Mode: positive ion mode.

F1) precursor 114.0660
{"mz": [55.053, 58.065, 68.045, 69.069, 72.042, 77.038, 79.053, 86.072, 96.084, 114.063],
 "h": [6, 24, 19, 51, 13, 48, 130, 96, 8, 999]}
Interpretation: Neutral losses: CO to 86.072. Low-mass fragments fit 69.069 C5H9+, 58.065 C3H8N+. No confident formula. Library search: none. Retention 0.4 min.

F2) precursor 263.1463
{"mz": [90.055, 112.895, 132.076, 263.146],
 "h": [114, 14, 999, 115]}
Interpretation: [2M+H]+ of C4H9N3O2, probably Creatine, CN(CC(=O)O)C(=N)N. Likely class: Carboxylic acids and derivatives. Another ion of the same compound would help confirm this. Retention 0.4 min.
Assigned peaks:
90.055: C3H8NO2+
132.076: C4H10N3O2+
263.146: precursor

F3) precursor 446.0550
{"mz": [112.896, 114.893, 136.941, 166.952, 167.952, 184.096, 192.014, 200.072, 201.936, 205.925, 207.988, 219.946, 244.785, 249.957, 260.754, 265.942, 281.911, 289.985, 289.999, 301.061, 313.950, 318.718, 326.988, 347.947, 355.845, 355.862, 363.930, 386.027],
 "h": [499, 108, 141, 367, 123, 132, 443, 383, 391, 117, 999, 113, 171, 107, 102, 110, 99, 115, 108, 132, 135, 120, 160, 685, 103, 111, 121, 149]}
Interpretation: Reads as inorganic or metal-containing ion. Retention 0.4 min.

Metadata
Source: Mus musculus
Material: tibialis anterior skeletal muscle
Genotype: wild type
Method: positive mode
Data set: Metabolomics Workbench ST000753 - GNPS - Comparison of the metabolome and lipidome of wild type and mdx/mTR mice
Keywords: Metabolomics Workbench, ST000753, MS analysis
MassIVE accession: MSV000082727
